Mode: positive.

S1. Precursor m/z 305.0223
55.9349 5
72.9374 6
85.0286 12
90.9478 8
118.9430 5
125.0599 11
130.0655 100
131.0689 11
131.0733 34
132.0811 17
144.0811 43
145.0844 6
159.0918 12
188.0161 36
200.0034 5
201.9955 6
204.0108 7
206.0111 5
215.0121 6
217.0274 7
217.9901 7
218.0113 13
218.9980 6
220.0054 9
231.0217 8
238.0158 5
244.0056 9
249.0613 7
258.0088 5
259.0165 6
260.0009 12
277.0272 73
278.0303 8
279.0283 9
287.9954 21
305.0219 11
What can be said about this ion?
Reads as iron adduct ion (FeC12H13N2O4+). Observed at 60 s.

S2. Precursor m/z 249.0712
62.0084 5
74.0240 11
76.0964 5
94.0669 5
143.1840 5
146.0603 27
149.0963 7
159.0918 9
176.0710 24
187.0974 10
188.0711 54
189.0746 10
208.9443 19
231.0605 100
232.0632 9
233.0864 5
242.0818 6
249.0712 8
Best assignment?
Precursor loses H2O to 231.0605. By mass alone: 159.0918 C10H11N2+, 149.0963 C10H13O+, 74.0240 C2H4NO2+. No formula scored well. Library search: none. Observed at 96 s.

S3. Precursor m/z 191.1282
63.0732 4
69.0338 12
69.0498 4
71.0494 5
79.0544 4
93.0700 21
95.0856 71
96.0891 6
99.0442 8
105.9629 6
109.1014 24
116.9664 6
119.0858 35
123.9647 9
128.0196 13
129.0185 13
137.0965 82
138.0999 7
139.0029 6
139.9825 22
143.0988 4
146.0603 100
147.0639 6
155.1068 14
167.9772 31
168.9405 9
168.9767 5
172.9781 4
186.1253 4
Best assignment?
Likely formula C9H18O4 ([M+H]+, ion C9H19O4+). Observed at 108 s.
Assigned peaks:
69.0338: C4H5O+
71.0494: C4H7O+
79.0544: C6H7+
93.0700: C7H9+
95.0856: C7H11+
99.0442: C5H7O2+
109.1014: C8H13+
119.0858: C9H11+
137.0965: C9H13O+
155.1068: C9H15O2+

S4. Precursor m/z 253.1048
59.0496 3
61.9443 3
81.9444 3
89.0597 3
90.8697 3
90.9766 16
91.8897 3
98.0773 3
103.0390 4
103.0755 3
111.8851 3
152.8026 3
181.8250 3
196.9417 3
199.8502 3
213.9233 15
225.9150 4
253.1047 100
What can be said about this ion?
Composition C11H18NaO5+; not identified further. Another ion of the same compound would help confirm this. Observed at 128 s.

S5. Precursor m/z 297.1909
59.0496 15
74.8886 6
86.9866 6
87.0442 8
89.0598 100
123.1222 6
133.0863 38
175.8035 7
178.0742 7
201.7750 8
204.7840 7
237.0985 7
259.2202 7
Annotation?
Likely formula C13H28O7 ([M+H]+, ion C13H29O7+). A better scan would help confirm this. Observed at 135 s.
Assigned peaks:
59.0496: C3H7O+
87.0442: C4H7O2+
89.0598: C4H9O2+
133.0863: C6H13O3+
Chance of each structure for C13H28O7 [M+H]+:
hexaethylene glycol monomethyl ether, COCCOCCOCCOCCOCCOCCO: 0.40
OCCCOCCOCCOCCOCCOCCO: 0.13
CC(O)COCCOCCOCCOCCOCCO: 0.03
none of these: 0.44

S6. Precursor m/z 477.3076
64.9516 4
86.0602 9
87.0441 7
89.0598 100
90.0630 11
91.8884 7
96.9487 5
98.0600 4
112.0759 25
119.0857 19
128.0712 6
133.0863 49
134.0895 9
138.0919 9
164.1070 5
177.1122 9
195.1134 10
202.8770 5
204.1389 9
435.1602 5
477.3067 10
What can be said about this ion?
By mass alone: 138.0919 C8H12NO+, 133.0863 C6H13O3+, 128.0712 C6H10NO2+, 119.0857 C9H11+, 112.0759 C6H10NO+, 89.0598 C4H9O2+, 87.0441 C4H7O2+, 86.0602 C4H8NO+. Tentative formulas, best first: C25H41N4O5+, score 0.15. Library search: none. Observed at 151 s.

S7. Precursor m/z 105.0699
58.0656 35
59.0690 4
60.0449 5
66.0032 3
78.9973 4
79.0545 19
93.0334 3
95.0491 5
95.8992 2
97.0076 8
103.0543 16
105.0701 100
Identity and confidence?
Composition C8H9+; not identified further. May be an in-source fragment. Observed at 155 s.

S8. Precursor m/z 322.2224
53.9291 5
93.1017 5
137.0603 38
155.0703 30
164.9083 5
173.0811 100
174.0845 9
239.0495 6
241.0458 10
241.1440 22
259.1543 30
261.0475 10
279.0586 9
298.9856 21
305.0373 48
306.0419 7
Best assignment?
Likely formula C15H28O6 ([M+NH4]+, ion C15H32NO6+). Observed at 170 s.
Assigned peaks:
137.0603: C8H9O2+
155.0703: C8H11O3+
173.0811: C8H13O4+
241.1440: C13H21O4+
259.1543: C13H23O5+

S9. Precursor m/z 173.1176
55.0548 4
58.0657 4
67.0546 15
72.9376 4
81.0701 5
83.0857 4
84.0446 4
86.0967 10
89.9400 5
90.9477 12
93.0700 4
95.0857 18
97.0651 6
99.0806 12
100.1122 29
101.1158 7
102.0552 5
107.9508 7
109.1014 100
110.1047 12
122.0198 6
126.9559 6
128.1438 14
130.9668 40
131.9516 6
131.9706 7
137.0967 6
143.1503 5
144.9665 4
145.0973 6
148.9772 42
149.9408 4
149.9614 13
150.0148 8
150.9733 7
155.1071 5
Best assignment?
Tentative composition C9H17O3+. Some main peaks are unassigned, so the spectrum may be mixed. Observed at 180 s.

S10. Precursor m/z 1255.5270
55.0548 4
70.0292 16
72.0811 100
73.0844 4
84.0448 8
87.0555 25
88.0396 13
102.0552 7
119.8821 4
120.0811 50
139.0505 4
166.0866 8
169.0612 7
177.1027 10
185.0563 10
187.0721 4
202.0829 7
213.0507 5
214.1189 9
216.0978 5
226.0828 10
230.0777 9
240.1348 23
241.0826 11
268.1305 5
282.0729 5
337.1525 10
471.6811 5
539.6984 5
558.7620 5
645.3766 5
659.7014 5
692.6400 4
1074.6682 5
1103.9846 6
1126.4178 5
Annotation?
By mass alone: 169.0612 C7H9N2O3+, 166.0866 C9H12NO2+, 120.0811 C8H10N+, 102.0552 C4H8NO2+, 88.0396 C3H6NO2+, 87.0555 C3H7N2O+, 84.0448 C4H6NO+, 72.0811 C4H10N+, 70.0292 C3H4NO+. No formula scored well. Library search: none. Observed at 192 s.

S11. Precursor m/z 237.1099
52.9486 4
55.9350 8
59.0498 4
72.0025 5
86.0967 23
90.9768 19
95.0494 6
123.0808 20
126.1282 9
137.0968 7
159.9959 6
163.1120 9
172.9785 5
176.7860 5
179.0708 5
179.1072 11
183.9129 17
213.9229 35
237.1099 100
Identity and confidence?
By mass alone: 123.0808 C8H11O+, 95.0494 C6H7O+, 86.0967 C5H12N+. No formula scored well. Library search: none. Observed at 197 s.

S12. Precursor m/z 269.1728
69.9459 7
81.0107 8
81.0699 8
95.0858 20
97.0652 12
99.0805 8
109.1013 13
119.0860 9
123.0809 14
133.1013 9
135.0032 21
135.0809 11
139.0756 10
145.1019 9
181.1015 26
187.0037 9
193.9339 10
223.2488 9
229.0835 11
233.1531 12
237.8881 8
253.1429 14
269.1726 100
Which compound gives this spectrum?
Composition C13H26NaO4+; not identified further. Another ion of the same compound would help confirm this. Observed at 219 s.

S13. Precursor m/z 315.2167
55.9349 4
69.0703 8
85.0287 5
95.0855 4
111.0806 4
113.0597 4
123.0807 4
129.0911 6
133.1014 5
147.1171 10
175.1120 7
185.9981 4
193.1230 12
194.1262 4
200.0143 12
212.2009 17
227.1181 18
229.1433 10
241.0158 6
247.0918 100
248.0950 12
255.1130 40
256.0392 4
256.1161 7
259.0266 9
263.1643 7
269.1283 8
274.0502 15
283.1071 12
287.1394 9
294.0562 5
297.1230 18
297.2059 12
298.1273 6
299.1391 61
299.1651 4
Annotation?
Tentative composition C17H31O5+. This spectrum alone may not be enough to confirm it. Some main peaks are unassigned, so the spectrum may be mixed. Observed at 221 s.

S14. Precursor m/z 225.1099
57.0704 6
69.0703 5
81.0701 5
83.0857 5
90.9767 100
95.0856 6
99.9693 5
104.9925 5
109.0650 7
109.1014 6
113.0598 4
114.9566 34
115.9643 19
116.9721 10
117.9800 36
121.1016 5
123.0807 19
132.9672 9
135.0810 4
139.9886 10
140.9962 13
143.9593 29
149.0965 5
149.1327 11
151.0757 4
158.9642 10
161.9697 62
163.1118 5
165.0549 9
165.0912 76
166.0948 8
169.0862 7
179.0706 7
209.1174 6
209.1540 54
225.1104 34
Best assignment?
Composition C10H18NaO4+; not identified further. Another ion of the same compound would help confirm this. Some main peaks are unassigned, so the spectrum may be mixed. Observed at 222 s.

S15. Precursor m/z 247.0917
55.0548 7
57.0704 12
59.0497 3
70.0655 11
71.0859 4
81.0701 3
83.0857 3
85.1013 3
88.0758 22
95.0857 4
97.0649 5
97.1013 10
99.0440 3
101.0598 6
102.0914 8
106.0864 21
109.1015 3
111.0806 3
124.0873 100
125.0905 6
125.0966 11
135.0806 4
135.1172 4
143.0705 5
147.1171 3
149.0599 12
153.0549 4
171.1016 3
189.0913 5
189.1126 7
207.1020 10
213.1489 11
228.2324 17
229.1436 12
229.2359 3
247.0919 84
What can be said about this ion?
By mass alone: 143.0705 C7H11O3+, 124.0873 C6H10N3+, 106.0864 C4H12NO2+, 102.0914 C5H12NO+, 101.0598 C5H9O2+, 88.0758 C4H10NO+, 70.0655 C4H8N+, 57.0704 C4H9+, 55.0548 C4H7+. No formula scored well. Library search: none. Observed at 222 s.

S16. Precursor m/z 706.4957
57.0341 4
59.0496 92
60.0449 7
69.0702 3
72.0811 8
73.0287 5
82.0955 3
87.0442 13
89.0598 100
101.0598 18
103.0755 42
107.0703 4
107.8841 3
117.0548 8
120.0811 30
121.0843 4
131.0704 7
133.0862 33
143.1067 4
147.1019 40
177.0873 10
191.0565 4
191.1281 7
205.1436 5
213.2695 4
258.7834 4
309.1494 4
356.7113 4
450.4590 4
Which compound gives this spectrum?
Tentative composition C33H72NO14+. Observed at 224 s.
Assigned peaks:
57.0341: C3H5O+
59.0496: C3H7O+
73.0287: C3H5O2+
87.0442: C4H7O2+
89.0598: C4H9O2+
101.0598: C5H9O2+
103.0755: C5H11O2+
107.0703: C4H11O3+
117.0548: C5H9O3+
131.0704: C6H11O3+
133.0862: C6H13O3+
147.1019: C7H15O3+
191.1281: C9H19O4+
205.1436: C10H21O4+

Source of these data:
Source: Homo sapiens
Acquired on: Q Exactive
Study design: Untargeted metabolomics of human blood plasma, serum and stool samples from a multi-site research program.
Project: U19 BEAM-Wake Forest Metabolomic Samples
